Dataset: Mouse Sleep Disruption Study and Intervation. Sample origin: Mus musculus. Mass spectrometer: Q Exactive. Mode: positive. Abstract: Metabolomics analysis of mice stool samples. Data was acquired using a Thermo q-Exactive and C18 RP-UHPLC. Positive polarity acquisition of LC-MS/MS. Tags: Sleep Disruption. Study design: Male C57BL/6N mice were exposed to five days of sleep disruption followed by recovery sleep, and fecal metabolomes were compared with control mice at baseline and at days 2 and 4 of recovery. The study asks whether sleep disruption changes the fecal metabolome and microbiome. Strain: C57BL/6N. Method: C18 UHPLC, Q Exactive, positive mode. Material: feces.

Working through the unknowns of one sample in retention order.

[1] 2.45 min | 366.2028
[173.1287, 100] <C8H17N2O2+>;[207.1131, 48] <C11H15N2O2+>;[86.0966, 43] <C5H12N+>;[120.0809, 31];[201.1235, 17] <C9H17N2O3+>;[87.0555, 14] <C3H7N2O+>;[253.1524, 10];[70.0655, 10] <C4H8N+>;
[166.0865, 10] <C9H12NO2+>;[60.0449, 8] <C2H6NO+>;[174.1323, 8];[235.1078, 7] <C12H15N2O3+>;[84.0810, 7] <C5H10N+>;[208.1165, 6];[162.0916, 6] <C10H12NO+>;[128.1072, 6] <C7H14NO+>;
[72.0811, 5] <C4H10N+>;[132.1020, 5] <C6H14NO2+>;[154.0841, 3];[121.0844, 3];[105.0655, 2];[87.0999, 2];[144.0811, 2];[136.0758, 2];
[116.0708, 2]
Call: [M+H]+ of C18H27N3O5; a weak lead is Ser-Leu-Phe, CC(C)CC(NC(=O)C(N)CO)C(=O)NC(Cc1ccccc1)C(=O)O or something close to it. Class: Polypeptides. Estimated probability 0.52.
Chance of each structure for C18H27N3O5 [M+H]+: Ser-Leu-Phe, CC(C)CC(NC(=O)C(N)CO)C(=O)NC(Cc1ccccc1)C(=O)O 0.26; Ser-Ile-Phe, CCC(C)C(NC(=O)C(N)CO)C(=O)NC(Cc1ccccc1)C(=O)O 0.07; not listed 0.67

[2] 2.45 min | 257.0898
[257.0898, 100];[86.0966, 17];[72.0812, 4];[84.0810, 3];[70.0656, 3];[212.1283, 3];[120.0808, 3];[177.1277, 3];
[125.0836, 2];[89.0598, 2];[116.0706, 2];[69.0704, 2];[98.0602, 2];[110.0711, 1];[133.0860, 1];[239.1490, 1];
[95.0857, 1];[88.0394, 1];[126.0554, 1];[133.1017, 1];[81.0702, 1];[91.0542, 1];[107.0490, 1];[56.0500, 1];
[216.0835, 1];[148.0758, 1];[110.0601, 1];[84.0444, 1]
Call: Precursor loses C2H8NO4P to 116.0706. By mass alone: 126.0554 C6H8NO2+, 116.0706 C5H10NO2+, 110.0711 C5H8N3+, 95.0857 C7H11+, 89.0598 C4H9O2+, 88.0394 C3H6NO2+, 86.0966 C5H12N+, 84.0810 C5H10N+, 72.0812 C4H10N+, 70.0656 C4H8N+, 69.0704 C5H9+. Often a marker: 86.0966 (leucine or isoleucine immonium), 84.0810 (lysine or pipecolate immonium), 70.0656 (proline immonium); isomers are possible.

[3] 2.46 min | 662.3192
[86.0966, 100] <C5H12N+>;[70.0655, 78] <C4H8N+>;[228.1348, 39] <C10H18N3O3+>;[200.1396, 35] <C9H18N3O2+>;[72.0811, 30] <C4H10N+>;[102.0552, 28] <C4H8NO2+>;[159.0920, 25] <C10H11N2+>;[215.1395, 23] <C10H19N2O3+>;
[201.1241, 22] <C9H17N2O3+>;[211.1079, 19] <C10H15N2O3+>;[357.1766, 18];[84.0446, 16] <C4H6NO+>;[120.0807, 15];[120.0660, 12];[136.0760, 12] <C8H10NO+>;[229.1185, 12];
[183.1134, 11] <C9H15N2O2+>;[130.0651, 11] <C9H8N+>;[84.0810, 10] <C5H10N+>;[289.1181, 9];[187.1079, 9] <C8H15N2O3+>;[74.0604, 9] <C3H8NO+>;[116.0707, 8] <C5H10NO2+>;[306.1451, 8];
[169.1338, 7] <C9H17N2O+>;[155.1185, 7] <C8H15N2O+>;[143.1184, 7] <C7H15N2O+>;[129.1023, 7] <C6H13N2O+>
Call: Tentative composition C30H44N7O10+. This spectrum alone may not be enough to confirm it. Estimated probability 0.53.

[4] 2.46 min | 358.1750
[358.1752, 100] <C17H25N3NaO4+ (precursor)>;[86.0966, 75] <C5H12N+>;[70.0656, 74] <C4H8N+>;[211.1057, 45] <C8H16N2NaO3+>;[188.0686, 38] <C9H11NNaO2+>;[72.0812, 31] <C4H10N+>;[84.0810, 22] <C5H10N+>;[120.0808, 14];
[200.0922, 12] <C9H14NO4+>;[116.0707, 11] <C5H10NO2+>;[132.1022, 10] <C6H14NO2+>;[182.1179, 9] <C10H16NO2+>;[84.0446, 8] <C4H6NO+>;[245.0915, 7];[129.1024, 6] <C6H13N2O+>;[228.0867, 6];
[110.0716, 6] <C5H8N3+>;[213.0554, 5];[130.0865, 5] <C6H12NO2+>;[102.0550, 5] <C4H8NO2+>;[201.1237, 5] <C9H17N2O3+>;[69.0704, 5] <C5H9+>;[212.1093, 4];[154.0866, 4] <C8H12NO2+>;
[98.0215, 4] <C2H5NNaO2+>;[114.0551, 4] <C5H8NO2+>;[143.1182, 4] <C7H15N2O+>;[136.0760, 4] <C8H10NO+>
Call: Tentative composition C17H25N3NaO4+. Estimated probability 0.64.

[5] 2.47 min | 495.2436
[120.0809, 100];[86.0966, 81] <C5H12N+>;[70.0656, 27] <C4H8N+>;[217.0822, 21] <C8H13N2O5+>;[279.1701, 21] <C15H23N2O3+>;[72.0811, 19] <C4H10N+>;[187.1443, 13] <C9H19N2O2+>;[74.0604, 12] <C3H8NO+>;
[173.1288, 11] <C8H17N2O2+>;[189.0873, 11] <C7H13N2O4+>;[110.0715, 9] <C5H8N3+>;[121.0843, 9];[171.0767, 9] <C7H11N2O3+>;[136.0758, 9] <C8H10NO+>;[200.1397, 8] <C9H18N3O2+>;[166.0864, 8] <C9H12NO2+>;
[84.0810, 7] <C5H10N+>;[116.0708, 7] <C5H10NO2+>;[132.1021, 6] <C6H14NO2+>;[87.0999, 6];[201.1242, 5] <C9H17N2O3+>;[101.0711, 5] <C4H9N2O+>;[84.0447, 5] <C4H6NO+>;[251.1509, 5] <C12H19N4O2+>;
[215.1395, 5] <C10H19N2O3+>;[143.1181, 5] <C7H15N2O+>;[102.0552, 5] <C4H8NO2+>;[129.0659, 4] <C5H9N2O2+>
Call: Tentative composition C23H35N4O8+. Estimated probability 0.56.

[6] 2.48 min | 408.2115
[86.0967, 100] <C5H12N+>;[120.0810, 42];[215.1396, 31] <C10H19N2O3+>;[136.0759, 25] <C8H10NO+>;[132.1021, 20] <C6H14NO2+>;[166.0866, 20] <C9H12NO2+>;[243.1342, 17] <C11H19N2O4+>;[231.1132, 14] <C13H15N2O2+>;
[249.1603, 13] <C14H21N2O2+>;[102.0551, 10] <C4H8NO2+>;[249.1239, 9] <C13H17N2O3+>;[70.0655, 8] <C4H8N+>;[197.1288, 8] <C10H17N2O2+>;[84.0447, 8] <C4H6NO+>;[277.1186, 7] <C14H17N2O4+>;[87.0999, 5];
[72.0812, 5] <C4H10N+>;[186.0915, 4] <C12H12NO+>;[121.0844, 4];[277.1546, 3];[216.1432, 3];[84.0811, 3];[196.1449, 3];[259.1078, 3];
[244.1383, 2];[116.0707, 2];[232.1171, 2];[250.1631, 2]
Call: [M+H]+ of C20H29N3O6; a weak lead is Ile-Glu-Phe, CCC(C)C(N)C(=O)NC(CCC(=O)O)C(=O)NC(Cc1ccccc1)C(=O)O or something close to it. Estimated probability 0.52.
Chance of each structure for C20H29N3O6 [M+H]+: Ile-Glu-Phe, CCC(C)C(N)C(=O)NC(CCC(=O)O)C(=O)NC(Cc1ccccc1)C(=O)O 0.34; Leu-Glu-Phe, CC(C)CC(N)C(=O)NC(CCC(=O)O)C(=O)NC(Cc1ccccc1)C(=O)O 0.09; Glu-Ile-Phe, CCC(C)C(NC(=O)C(N)CCC(=O)O)C(=O)NC(Cc1ccccc1)C(=O)O 0.04; not listed 0.53

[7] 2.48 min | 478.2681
[72.0812, 100] <C4H10N+>;[120.0809, 92];[86.0967, 86] <C5H12N+>;[234.1241, 67] <C12H16N3O2+>;[70.0655, 46] <C4H8N+>;[262.1188, 29] <C13H16N3O3+>;[361.1876, 22] <C18H25N4O4+>;[478.2642, 18] <C23H36N5O6+ (precursor)>;
[217.0979, 17] <C12H13N2O2+>;[130.0652, 17] <C9H8N+>;[175.0868, 16] <C10H11N2O+>;[229.1546, 15] <C11H21N2O3+>;[217.1552, 14] <C10H21N2O3+>;[116.0707, 10] <C5H10NO2+>;[84.0811, 10] <C5H10N+>;[201.0871, 10] <C8H13N2O4+>;
[302.1500, 9] <C16H20N3O3+>;[279.1705, 9] <C15H23N2O3+>;[187.1443, 8] <C9H19N2O2+>;[150.0585, 8];[136.0757, 7] <C8H10NO+>;[235.1270, 7];[365.1793, 7];[132.1021, 7] <C6H14NO2+>;
[84.0445, 7] <C4H6NO+>;[219.0801, 7] <C16H11O+>;[157.1340, 6] <C8H17N2O+>;[143.1183, 6] <C7H15N2O+>
Call: Ion C23H36N5O6+, likely [M+H]+ of C23H35N5O6; structure open. Class: Polypeptides. This scan alone may not settle the call. Estimated probability 0.85.
Chance of each structure for C23H35N5O6 [M+H]+: CC(C)C(NC(=O)C(NC(=O)C(Cc1ccccc1)NC(=O)C(N)CC(N)=O)C(C)C)C(=O)O (in silico) 0.17; not listed 0.83

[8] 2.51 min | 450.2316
[86.0966, 100] <C5H12N+>;[120.0809, 63];[70.0655, 32] <C4H8N+>;[72.0812, 21] <C4H10N+>;[84.0810, 10] <C5H10N+>;[210.0917, 10] <C14H12NO+>;[116.0708, 8] <C5H10NO2+>;[279.1703, 8] <C15H23N2O3+>;
[110.0714, 8] <C5H8N3+>;[166.0865, 8] <C9H12NO2+>;[233.1653, 7] <C14H21N2O+>;[143.1180, 7] <C7H15N2O+>;[129.1022, 7] <C6H13N2O+>;[136.0760, 6] <C8H10NO+>;[132.1021, 6] <C6H14NO2+>;[172.0722, 6] <C6H10N3O3+>;
[201.1233, 6] <C9H17N2O3+>;[130.0654, 5] <C9H8N+>;[187.1441, 5] <C9H19N2O2+>;[215.1388, 5] <C10H19N2O3+>;[261.1597, 5] <C15H21N2O2+>;[144.0805, 5] <C10H10N+>;[189.1234, 5] <C8H17N2O3+>;[84.0444, 5] <C4H6NO+>;
[74.0603, 5] <C3H8NO+>;[173.1288, 4] <C8H17N2O2+>;[228.1021, 4] <C14H14NO2+>;[157.1338, 4] <C8H17N2O+>
Call: Ion C21H32N5O6+, likely [M+H]+ of C21H31N5O6; structure open. This scan alone may not settle the call. Estimated probability 0.81.

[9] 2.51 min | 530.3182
[86.0966, 100] <C5H12N+>;[70.0655, 51] <C4H8N+>;[72.0812, 47] <C4H10N+>;[215.1395, 21] <C10H19N2O3+>;[110.0715, 14] <C5H8N3+>;[201.1235, 14] <C9H17N2O3+>;[229.1549, 12] <C11H21N2O3+>;[120.0810, 12];
[84.0810, 11] <C5H10N+>;[286.1393, 10] <C12H20N3O5+>;[116.0707, 10] <C5H10NO2+>;[199.1807, 8] <C11H23N2O+>;[216.1429, 8];[102.0551, 8] <C4H8NO2+>;[187.0720, 8] <C7H11N2O4+>;[223.1553, 8];
[173.1287, 8] <C8H17N2O2+>;[157.0972, 8] <C7H13N2O2+>;[187.1445, 8] <C9H19N2O2+>;[143.1179, 7] <C7H15N2O+>;[136.0759, 7] <C8H10NO+>;[229.1196, 7] <C10H17N2O4+>;[84.0447, 7] <C4H6NO+>;[132.1020, 6] <C6H14NO2+>;
[129.1021, 6] <C6H13N2O+>;[87.0998, 6];[251.1508, 6];[300.1556, 5] <C13H22N3O5+>
Call: Ion C24H44N5O8+, likely [M+H]+ of C24H43N5O8; structure open. This scan alone may not settle the call. Estimated probability 0.78.

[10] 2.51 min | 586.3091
[86.0966, 100] <C5H12N+>;[70.0655, 62] <C4H8N+>;[213.0873, 32] <C9H13N2O4+>;[185.0923, 31] <C8H13N2O3+>;[342.1303, 30] <C14H20N3O7+>;[102.0551, 26] <C4H8NO2+>;[72.0812, 15] <C4H10N+>;[229.1550, 11] <C11H21N2O3+>;
[244.0928, 10] <C9H14N3O5+>;[84.0447, 10] <C4H6NO+>;[455.2140, 10] <C20H31N4O8+>;[215.1394, 10] <C10H19N2O3+>;[197.1287, 9] <C10H17N2O2+>;[243.1338, 9] <C11H19N2O4+>;[132.1021, 8] <C6H14NO2+>;[326.1713, 7] <C15H24N3O5+>;
[196.0608, 7];[195.0765, 7] <C9H11N2O3+>;[183.1496, 6] <C10H19N2O+>;[227.1029, 6] <C10H15N2O4+>;[120.0809, 5];[324.1189, 5] <C14H18N3O6+>;[125.0711, 5] <C6H9N2O+>;[116.0708, 5] <C5H10NO2+>;
[167.0814, 5] <C8H11N2O2+>;[101.0712, 4] <C4H9N2O+>;[84.0811, 4] <C5H10N+>;[173.0562, 4]
Call: [M+H]+ of C26H43N5O10; a weak lead is CCC(C)C(NC(=O)C(CC(=O)O)NC(=O)C(NC(=O)C1CCCN1C(=O)C(N)CCC(=O)O)C(C)CC)C(=O)O or something close to it. Class: Polypeptides. Estimated probability 0.52.

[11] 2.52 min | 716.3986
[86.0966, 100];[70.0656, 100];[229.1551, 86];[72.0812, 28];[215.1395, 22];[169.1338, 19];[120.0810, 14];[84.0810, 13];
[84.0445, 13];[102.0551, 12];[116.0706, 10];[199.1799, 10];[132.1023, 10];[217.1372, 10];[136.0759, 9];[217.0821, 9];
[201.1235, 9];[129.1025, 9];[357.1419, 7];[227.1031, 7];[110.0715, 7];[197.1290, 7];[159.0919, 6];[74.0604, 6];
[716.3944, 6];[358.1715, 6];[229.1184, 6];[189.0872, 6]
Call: By mass alone: 159.0919 C10H11N2+, 116.0706 C5H10NO2+, 102.0551 C4H8NO2+, 86.0966 C5H12N+, 84.0810 C5H10N+, 84.0445 C4H6NO+, 74.0604 C3H8NO+, 72.0812 C4H10N+, 70.0656 C4H8N+. Often a marker: 86.0966 (leucine or isoleucine immonium), 70.0656 (proline immonium); isomers are possible.

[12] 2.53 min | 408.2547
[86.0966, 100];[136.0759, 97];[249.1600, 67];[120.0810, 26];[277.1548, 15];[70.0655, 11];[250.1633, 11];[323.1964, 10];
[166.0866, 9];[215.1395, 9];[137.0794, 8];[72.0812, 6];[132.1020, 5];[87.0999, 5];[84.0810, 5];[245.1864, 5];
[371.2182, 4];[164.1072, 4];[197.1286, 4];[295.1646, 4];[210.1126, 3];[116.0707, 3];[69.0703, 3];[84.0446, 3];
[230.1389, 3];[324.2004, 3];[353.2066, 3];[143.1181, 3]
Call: By mass alone: 86.0966 C5H12N+, 84.0810 C5H10N+, 72.0812 C4H10N+, 70.0655 C4H8N+. Often a marker: 86.0966 (leucine or isoleucine immonium); isomers are possible.

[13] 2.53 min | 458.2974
[86.0967, 100] <C5H12N+>;[72.0812, 57] <C4H10N+>;[70.0656, 47] <C4H8N+>;[200.1396, 42] <C9H18N3O2+>;[229.1552, 38] <C11H21N2O3+>;[228.1347, 22] <C10H18N3O3+>;[201.1241, 17] <C9H17N2O3+>;[231.1711, 15] <C11H23N2O3+>;
[229.1200, 12] <C10H17N2O4+>;[186.1241, 11] <C8H16N3O2+>;[214.1190, 10] <C9H16N3O3+>;[183.1132, 10] <C9H15N2O2+>;[327.2028, 8] <C15H27N4O4+>;[230.1585, 8];[245.1862, 7] <C12H25N2O3+>;[187.1079, 7] <C8H15N2O3+>;
[141.1025, 6] <C7H13N2O+>;[155.1181, 6] <C8H15N2O+>;[120.0808, 6];[84.0810, 6] <C5H10N+>;[132.1022, 6] <C6H14NO2+>;[116.0708, 6] <C5H10NO2+>;[215.1034, 5] <C9H15N2O4+>;[201.1431, 5];
[143.1180, 4] <C7H15N2O+>;[185.1650, 4];[87.0998, 3];[129.1023, 3]
Call: Ion C21H40N5O6+, likely [M+H]+ of C21H39N5O6; structure open. Estimated probability 0.86.

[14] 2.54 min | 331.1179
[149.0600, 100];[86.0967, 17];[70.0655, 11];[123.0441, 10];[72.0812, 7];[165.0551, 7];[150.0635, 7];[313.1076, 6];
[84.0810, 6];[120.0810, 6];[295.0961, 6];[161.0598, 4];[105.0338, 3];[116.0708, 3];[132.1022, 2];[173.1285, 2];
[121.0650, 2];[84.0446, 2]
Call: Formula candidates: C10H25N2O6P2+ (100% of fragment height). By mass alone: 86.0967 C5H12N+, 84.0810 C5H10N+, 72.0812 C4H10N+, 70.0655 C4H8N+. Often a marker: 86.0967 (leucine or isoleucine immonium); isomers are possible.

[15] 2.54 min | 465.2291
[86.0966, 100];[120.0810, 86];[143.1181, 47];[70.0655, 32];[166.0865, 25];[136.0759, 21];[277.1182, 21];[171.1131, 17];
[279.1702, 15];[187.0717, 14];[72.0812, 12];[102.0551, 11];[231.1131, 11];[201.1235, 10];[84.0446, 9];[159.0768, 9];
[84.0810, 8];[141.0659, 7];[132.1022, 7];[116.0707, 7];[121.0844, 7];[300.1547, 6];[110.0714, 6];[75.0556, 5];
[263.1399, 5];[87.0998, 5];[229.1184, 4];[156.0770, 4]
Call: By mass alone: 141.0659 C6H9N2O2+, 116.0707 C5H10NO2+, 102.0551 C4H8NO2+, 86.0966 C5H12N+, 84.0810 C5H10N+, 84.0446 C4H6NO+, 72.0812 C4H10N+, 70.0655 C4H8N+. Often a marker: 86.0966 (leucine or isoleucine immonium), 70.0655 (proline immonium); isomers are possible.

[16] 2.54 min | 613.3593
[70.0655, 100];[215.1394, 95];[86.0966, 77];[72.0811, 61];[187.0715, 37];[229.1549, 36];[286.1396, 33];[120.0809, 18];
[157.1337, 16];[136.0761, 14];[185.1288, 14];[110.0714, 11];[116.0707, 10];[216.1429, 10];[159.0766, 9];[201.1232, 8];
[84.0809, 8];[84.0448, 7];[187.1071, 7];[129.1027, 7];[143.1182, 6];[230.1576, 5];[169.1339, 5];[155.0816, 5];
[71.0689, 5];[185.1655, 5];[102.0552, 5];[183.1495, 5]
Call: By mass alone: 136.0761 C8H10NO+, 129.1027 C6H13N2O+, 116.0707 C5H10NO2+, 86.0966 C5H12N+, 84.0809 C5H10N+, 84.0448 C4H6NO+, 72.0811 C4H10N+, 70.0655 C4H8N+. Often a marker: 86.0966 (leucine or isoleucine immonium), 70.0655 (proline immonium); isomers are possible.

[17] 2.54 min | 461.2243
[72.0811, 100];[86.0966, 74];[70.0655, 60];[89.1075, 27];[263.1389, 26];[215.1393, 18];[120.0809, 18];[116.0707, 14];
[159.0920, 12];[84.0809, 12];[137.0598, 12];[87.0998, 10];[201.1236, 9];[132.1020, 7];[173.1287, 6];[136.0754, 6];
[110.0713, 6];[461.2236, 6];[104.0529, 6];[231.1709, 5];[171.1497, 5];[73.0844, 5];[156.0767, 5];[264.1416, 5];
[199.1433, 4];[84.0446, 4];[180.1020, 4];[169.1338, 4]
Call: Formula candidates: C19H33N4O9+ (93% of fragment height). By mass alone: 159.0920 C10H11N2+, 116.0707 C5H10NO2+, 89.1075 C4H13N2+, 86.0966 C5H12N+, 84.0809 C5H10N+, 72.0811 C4H10N+, 70.0655 C4H8N+. Often a marker: 86.0966 (leucine or isoleucine immonium), 70.0655 (proline immonium); isomers are possible.

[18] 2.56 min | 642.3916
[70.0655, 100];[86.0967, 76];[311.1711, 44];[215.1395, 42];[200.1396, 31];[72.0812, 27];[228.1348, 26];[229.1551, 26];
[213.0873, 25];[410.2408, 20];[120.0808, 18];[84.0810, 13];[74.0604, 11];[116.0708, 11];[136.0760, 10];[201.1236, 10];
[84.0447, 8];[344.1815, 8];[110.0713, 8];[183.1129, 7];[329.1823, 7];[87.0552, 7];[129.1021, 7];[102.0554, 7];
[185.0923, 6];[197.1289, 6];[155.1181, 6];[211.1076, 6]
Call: By mass alone: 116.0708 C5H10NO2+, 102.0554 C4H8NO2+, 87.0552 C3H7N2O+, 86.0967 C5H12N+, 84.0810 C5H10N+, 84.0447 C4H6NO+, 74.0604 C3H8NO+, 72.0812 C4H10N+, 70.0655 C4H8N+. Often a marker: 86.0967 (leucine or isoleucine immonium), 70.0655 (proline immonium); isomers are possible.

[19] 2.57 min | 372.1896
[166.0866, 100] <C9H12NO2+>;[86.0967, 55] <C5H12N+>;[372.1901, 49] <C18H27N3NaO4+ (precursor)>;[70.0656, 48] <C4H8N+>;[72.0812, 29] <C4H10N+>;[225.1217, 24] <C9H18N2NaO3+>;[188.0685, 18] <C9H11NNaO2+>;[84.0810, 17] <C5H10N+>;
[148.0760, 14] <C9H10NO+>;[120.0811, 14];[201.0550, 14] <C12H9O3+>;[167.0900, 13];[116.0708, 12] <C5H10NO2+>;[110.0716, 11] <C5H8N3+>;[137.0598, 9] <C8H9O2+>;[291.1701, 9];
[132.1019, 8] <C6H14NO2+>;[354.2654, 8];[129.1025, 7] <C6H13N2O+>;[84.0446, 6] <C4H6NO+>;[89.0599, 6];[123.1170, 5] <C9H15+>;[69.0703, 5] <C5H9+>;[109.1015, 5] <C8H13+>;
[175.0759, 4] <C11H11O2+>;[219.0658, 4];[81.0701, 4];[130.0865, 4]
Call: [M+Na]+ of C18H27N3O4; a weak lead is Ile-Ala-Phe, CCC(C)C(N)C(=O)NC(C)C(=O)NC(Cc1ccccc1)C(=O)O or something close to it. Estimated probability 0.51.
Chance of each structure for C18H27N3O4 [M+Na]+: Ile-Ala-Phe, CCC(C)C(N)C(=O)NC(C)C(=O)NC(Cc1ccccc1)C(=O)O 0.11; not listed 0.89
